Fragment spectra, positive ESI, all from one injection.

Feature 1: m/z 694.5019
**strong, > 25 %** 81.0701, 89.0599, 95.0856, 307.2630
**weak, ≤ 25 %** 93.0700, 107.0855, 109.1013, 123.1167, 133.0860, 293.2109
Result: Tentative formulas, best first: C36H73NO9P+ (score 0.82, explains 100%). The first would be C36H72NO9P as [M+H]+. Assuming C36H73NO9P+: fragments: 307.2630 C20H35O2+, 293.2109 C18H29O3+, 123.1167 C9H15+, 109.1013 C8H13+, 107.0855 C8H11+, 95.0856 C7H11+, 93.0700 C7H9+, 81.0701 C6H9+. Observed at 5.6 min.

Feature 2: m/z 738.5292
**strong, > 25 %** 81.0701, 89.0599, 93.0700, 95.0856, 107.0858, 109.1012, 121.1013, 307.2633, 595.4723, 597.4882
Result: Tentative formulas, best first: C38H77NO10P+ (score 0.75, explains 100%). The first would be C38H76NO10P as [M+H]+. Assuming C38H77NO10P+: fragments: 307.2633 C20H35O2+, 121.1013 C9H13+, 109.1012 C8H13+, 107.0858 C8H11+, 95.0856 C7H11+, 93.0700 C7H9+, 81.0701 C6H9+. Observed at 5.7 min.

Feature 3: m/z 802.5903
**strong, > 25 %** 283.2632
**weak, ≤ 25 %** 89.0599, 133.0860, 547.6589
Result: [M+NH4]+ of C40H80O14; probably CCCCCCCCCCCCCCCC(=O)OCCOCCOCCOCCOCCOCCOCCOCCOCCOCCOCCOCCO or a near isomer. Observed at 5.7 min.
Annotated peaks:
  283.2632 = C18H35O2+
  133.0860 = C6H13O3+
  89.0599 = C4H9O2+
Possible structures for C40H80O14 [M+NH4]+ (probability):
  72% CCCCCCCCCCCCCCCC(=O)OCCOCCOCCOCCOCCOCCOCCOCCOCCOCCOCCOCCO
  28% not listed

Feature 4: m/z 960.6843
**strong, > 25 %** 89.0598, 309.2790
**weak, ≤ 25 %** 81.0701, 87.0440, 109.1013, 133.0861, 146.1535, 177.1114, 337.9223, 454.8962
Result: Small ions: 133.0861 C6H13O3+, 89.0598 C4H9O2+. Commonly read as 133.0861 (polyethylene glycol unit), 89.0598 (polyethylene glycol unit), though other structures fit. Observed at 5.7 min.

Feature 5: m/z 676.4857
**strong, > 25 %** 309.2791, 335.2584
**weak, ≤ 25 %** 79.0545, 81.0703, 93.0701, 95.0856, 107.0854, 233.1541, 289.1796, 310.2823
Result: Small ions: 107.0854 C8H11+, 95.0856 C7H11+, 93.0701 C7H9+, 81.0703 C6H9+, 79.0545 C6H7+. Observed at 5.7 min.

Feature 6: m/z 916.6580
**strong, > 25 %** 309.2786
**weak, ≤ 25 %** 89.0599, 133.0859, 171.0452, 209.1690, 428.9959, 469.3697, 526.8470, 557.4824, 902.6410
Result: [M+NH4]+ of C46H90O16; probably CCCCCCCCC=CCCCCCCCC(=O)OCCOCCOCCOCCOCCOCCOCCOCCOCCOCCOCCOCCOCCOCCO or a near isomer. Observed at 5.7 min.
Annotated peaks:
  902.6410 = C45H92NO16+ (loss of CH2)
  309.2786 = C20H37O2+
  133.0859 = C6H13O3+
  89.0599 = C4H9O2+
Possible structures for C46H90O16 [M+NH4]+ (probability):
  73% CCCCCCCCC=CCCCCCCCC(=O)OCCOCCOCCOCCOCCOCCOCCOCCOCCOCCOCCOCCOCCOCCO
  27% not listed

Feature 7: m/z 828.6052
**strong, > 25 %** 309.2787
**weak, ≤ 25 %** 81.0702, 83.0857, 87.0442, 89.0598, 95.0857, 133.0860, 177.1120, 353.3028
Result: [M+NH4]+ of C42H82O14; a weak lead is CCCCCCCCC=CCCCCCCCC(=O)OCCOCCOCCOCCOCCOCCOCCOCCOCCOCCOCCOCCO or something close to it. Observed at 5.8 min.
Annotated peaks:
  309.2787 = C20H37O2+
  133.0860 = C6H13O3+
  89.0598 = C4H9O2+
Possible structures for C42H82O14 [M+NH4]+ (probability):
  68% CCCCCCCCC=CCCCCCCCC(=O)OCCOCCOCCOCCOCCOCCOCCOCCOCCOCCOCCOCCO
  32% not listed

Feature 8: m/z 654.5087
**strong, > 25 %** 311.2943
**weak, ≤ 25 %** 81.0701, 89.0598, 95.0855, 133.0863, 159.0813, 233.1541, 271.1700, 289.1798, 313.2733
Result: Tentative formulas, best first: C41H68NO5+ (score 0.44, explains 92%); C34H73NO8P+ (score 0.14, explains 100%). Small ions: 95.0855 C7H11+, 89.0598 C4H9O2+. Observed at 6.0 min.

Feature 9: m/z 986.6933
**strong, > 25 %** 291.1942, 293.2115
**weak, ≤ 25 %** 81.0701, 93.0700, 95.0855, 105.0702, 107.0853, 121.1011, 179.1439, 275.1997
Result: Small ions: 121.1011 C9H13+, 107.0853 C8H11+, 105.0702 C8H9+, 95.0855 C7H11+, 93.0700 C7H9+, 81.0701 C6H9+. Observed at 6.0 min.

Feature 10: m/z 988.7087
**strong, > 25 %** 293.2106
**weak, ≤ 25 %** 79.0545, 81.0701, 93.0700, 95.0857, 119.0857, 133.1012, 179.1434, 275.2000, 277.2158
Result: Small ions: 133.1012 C10H13+, 119.0857 C9H11+, 95.0857 C7H11+, 93.0700 C7H9+, 81.0701 C6H9+, 79.0545 C6H7+. Observed at 6.0 min.

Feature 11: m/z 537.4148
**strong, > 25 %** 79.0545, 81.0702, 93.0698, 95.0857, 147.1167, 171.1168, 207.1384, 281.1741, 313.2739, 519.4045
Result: Tentative composition C32H57O6+. Observed at 6.1 min.
Annotated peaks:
  519.4045 = C32H55O5+ (loss of H2O)
  313.2739 = C19H37O3+
  281.1741 = C16H25O4+
  207.1384 = C13H19O2+
  171.1168 = C13H15+
  147.1167 = C11H15+
  95.0857 = C7H11+
  93.0698 = C7H9+
  81.0702 = C6H9+
  79.0545 = C6H7+

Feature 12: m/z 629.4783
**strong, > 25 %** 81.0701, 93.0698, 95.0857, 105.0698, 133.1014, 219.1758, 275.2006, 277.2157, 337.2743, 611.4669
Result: Tentative composition C37H66NaO6+. The call may need more than this one scan. Observed at 6.2 min.
Annotated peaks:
  611.4669 = C37H64NaO5+ (loss of H2O)
  337.2743 = C21H37O3+
  277.2157 = C18H29O2+
  275.2006 = C18H27O2+
  133.1014 = C10H13+
  105.0698 = C8H9+
  95.0857 = C7H11+
  93.0698 = C7H9+
  81.0701 = C6H9+

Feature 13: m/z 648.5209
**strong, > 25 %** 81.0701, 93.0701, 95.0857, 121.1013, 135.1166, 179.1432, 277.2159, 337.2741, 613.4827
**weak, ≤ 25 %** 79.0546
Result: Tentative composition C39H70NO6+. Observed at 6.3 min.
Annotated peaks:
  613.4827 = C39H65O5+ (loss of H2O + NH3)
  337.2741 = C21H37O3+
  277.2159 = C18H29O2+
  179.1432 = C12H19O+
  135.1166 = C10H15+
  121.1013 = C9H13+
  95.0857 = C7H11+
  93.0701 = C7H9+
  81.0701 = C6H9+
  79.0546 = C6H7+

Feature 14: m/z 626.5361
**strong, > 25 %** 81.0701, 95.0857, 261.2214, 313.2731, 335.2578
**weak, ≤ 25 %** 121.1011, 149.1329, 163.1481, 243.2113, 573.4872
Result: Tentative composition C37H72NO6+. Observed at 6.6 min.
Annotated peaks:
  573.4872 = C37H65O4+ (loss of 2 H2O + NH3)
  335.2578 = C21H35O3+
  313.2731 = C19H37O3+
  261.2214 = C18H29O+
  243.2113 = C18H27+
  163.1481 = C12H19+
  149.1329 = C11H17+
  121.1011 = C9H13+
  95.0857 = C7H11+
  81.0701 = C6H9+

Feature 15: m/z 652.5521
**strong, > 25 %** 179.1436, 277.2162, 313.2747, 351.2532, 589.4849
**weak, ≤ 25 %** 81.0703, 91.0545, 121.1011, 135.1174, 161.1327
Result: Ion C39H74NO6+, likely [M+NH4]+ of C39H70O6; structure open. Observed at 6.7 min.
Annotated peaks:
  589.4849 = C37H65O5+ (loss of C2H9NO)
  351.2532 = C21H35O4+
  313.2747 = C19H37O3+
  277.2162 = C18H29O2+
  179.1436 = C12H19O+
  161.1327 = C12H17+
  135.1174 = C10H15+
  121.1011 = C9H13+
  91.0545 = C7H7+
  81.0703 = C6H9+

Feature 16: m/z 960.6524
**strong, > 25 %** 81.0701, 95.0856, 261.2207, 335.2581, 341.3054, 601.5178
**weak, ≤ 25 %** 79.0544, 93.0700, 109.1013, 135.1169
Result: Small ions: 135.1169 C10H15+, 109.1013 C8H13+, 95.0856 C7H11+, 93.0700 C7H9+, 81.0701 C6H9+, 79.0544 C6H7+. Observed at 6.8 min.

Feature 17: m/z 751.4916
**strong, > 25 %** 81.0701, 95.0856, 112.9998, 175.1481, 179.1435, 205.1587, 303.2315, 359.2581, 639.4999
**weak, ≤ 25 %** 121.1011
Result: Tentative formulas, best first: C42H72O9P+ (score 0.45, explains 96%). Small ions: 121.1011 C9H13+, 95.0856 C7H11+, 81.0701 C6H9+. Observed at 7.5 min.

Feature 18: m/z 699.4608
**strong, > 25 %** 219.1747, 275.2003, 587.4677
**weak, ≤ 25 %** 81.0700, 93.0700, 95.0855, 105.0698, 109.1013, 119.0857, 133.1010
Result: Tentative formulas, best first: C38H68O9P+ (score 0.59, explains 96%). The first would be C38H67O9P as [M+H]+. Assuming C38H68O9P+: main product ions: 587.4677 C37H63O5+, 275.2003 C18H27O2+, 219.1747 C15H23O+, 133.1010 C10H13+, 119.0857 C9H11+, 109.1013 C8H13+, 105.0698 C8H9+, 95.0855 C7H11+, 93.0700 C7H9+, 81.0700 C6H9+. Observed at 7.6 min.

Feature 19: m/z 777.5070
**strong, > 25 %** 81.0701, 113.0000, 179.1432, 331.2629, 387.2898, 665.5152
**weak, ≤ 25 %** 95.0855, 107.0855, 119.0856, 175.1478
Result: Small ions: 119.0856 C9H11+, 107.0855 C8H11+, 95.0855 C7H11+, 81.0701 C6H9+. Observed at 7.7 min.

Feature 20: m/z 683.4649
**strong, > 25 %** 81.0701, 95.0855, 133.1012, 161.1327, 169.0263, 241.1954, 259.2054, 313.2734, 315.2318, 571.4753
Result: Small ions: 161.1327 C12H17+, 133.1012 C10H13+, 95.0855 C7H11+, 81.0701 C6H9+. Observed at 7.7 min.

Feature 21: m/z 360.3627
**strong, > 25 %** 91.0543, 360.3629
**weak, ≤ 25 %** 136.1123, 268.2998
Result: [M]+ of C25H46N; a weak lead is Cetalkonium, CCCCCCCCCCCCCCCC[N+](C)(C)Cc1ccccc1 or something close to it. Observed at 7.7 min.
Annotated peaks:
  360.3629 = precursor
  268.2998 = C18H38N+ (loss of C7H8)
  91.0543 = C7H7+
Possible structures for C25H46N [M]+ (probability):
  69% Cetalkonium, CCCCCCCCCCCCCCCC[N+](C)(C)Cc1ccccc1
  31% not listed

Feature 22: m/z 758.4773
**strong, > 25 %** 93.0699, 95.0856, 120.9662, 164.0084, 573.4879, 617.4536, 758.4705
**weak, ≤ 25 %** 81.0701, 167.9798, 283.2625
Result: Small ions: 95.0856 C7H11+, 93.0699 C7H9+, 81.0701 C6H9+. Observed at 7.7 min.

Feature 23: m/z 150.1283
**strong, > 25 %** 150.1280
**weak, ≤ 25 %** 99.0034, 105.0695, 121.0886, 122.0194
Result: Tentative composition C10H16N+. Observed at 8.6 min.

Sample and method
Sample origin: Cucumis melo
MS platform: Q Exactive
Preparation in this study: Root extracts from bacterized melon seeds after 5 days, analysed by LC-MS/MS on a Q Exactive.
Run details: treatment: uninoculated control; time: 5 days; material: seed root; setting: root position: inicio
Dataset: Bacterized roots 3
